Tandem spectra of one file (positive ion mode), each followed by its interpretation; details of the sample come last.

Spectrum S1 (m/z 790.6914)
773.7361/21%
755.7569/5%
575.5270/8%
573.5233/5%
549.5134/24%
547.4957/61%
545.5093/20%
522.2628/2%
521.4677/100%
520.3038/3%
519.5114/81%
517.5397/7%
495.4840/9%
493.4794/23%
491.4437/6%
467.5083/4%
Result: Best ion formula, uncertain: C49H92NO6+. Elutes at 26.5 min.

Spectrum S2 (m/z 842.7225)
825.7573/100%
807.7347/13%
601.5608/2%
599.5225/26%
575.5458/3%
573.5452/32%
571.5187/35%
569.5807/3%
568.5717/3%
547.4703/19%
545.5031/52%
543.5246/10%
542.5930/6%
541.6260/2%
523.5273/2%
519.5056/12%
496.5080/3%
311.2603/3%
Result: Best ion formula, uncertain: C53H96NO6+. Likely class: Glycerolipids. (p = 0.86). Elutes at 26.4 min.
Peaks:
547.4703 C35H63O4+
573.5452 C35H73O5+
599.5225 C36H71O6+

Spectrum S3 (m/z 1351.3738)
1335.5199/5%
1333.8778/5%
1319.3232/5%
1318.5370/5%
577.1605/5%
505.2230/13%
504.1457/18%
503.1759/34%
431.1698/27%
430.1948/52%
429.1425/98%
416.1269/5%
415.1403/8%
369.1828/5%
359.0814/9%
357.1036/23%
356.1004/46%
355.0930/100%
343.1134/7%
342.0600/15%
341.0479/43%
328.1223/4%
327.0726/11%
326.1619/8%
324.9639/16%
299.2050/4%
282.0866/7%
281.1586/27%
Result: Likely siloxane background ion. This scan alone may not settle the call. (p = 0.93). Elutes at 26.5 min.

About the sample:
Organism: Homo sapiens
Mass spectrometer: LTQ Orbitrap Velos
Preparation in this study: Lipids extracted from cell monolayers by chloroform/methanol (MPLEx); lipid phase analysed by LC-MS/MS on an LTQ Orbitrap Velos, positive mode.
This injection: extract: chloroform/methanol lipid phase (MPLEx); treatment: Ebola virus infection; method: lipidomics LC-MS/MS positive mode, LTQ Orbitrap Velos; material: hepatocarcinoma cell line cells; time: 48 h
Study: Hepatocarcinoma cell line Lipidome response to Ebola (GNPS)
Keywords: omics, lipidomics, Ebola
